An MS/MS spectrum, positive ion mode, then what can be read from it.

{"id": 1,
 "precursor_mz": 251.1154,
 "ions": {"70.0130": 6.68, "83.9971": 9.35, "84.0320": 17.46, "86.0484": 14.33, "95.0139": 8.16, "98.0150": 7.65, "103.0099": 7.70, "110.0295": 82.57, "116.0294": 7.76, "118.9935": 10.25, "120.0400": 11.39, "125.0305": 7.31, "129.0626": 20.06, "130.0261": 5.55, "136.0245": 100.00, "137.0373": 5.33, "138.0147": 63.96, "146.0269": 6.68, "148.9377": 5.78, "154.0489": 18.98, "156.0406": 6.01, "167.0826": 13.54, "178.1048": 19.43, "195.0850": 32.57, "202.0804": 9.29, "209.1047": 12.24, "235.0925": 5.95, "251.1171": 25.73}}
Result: Neutral losses: C2H2O to 209.1047. Eluted at 1.1 min.

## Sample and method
Species: Xenorhabdus hominickii
Mass spectrometer: impact HD
This injection: setting: growth temperature 30 C; extract: methanol; strain: DSM 17903; medium: DSMZ medium 535
Study: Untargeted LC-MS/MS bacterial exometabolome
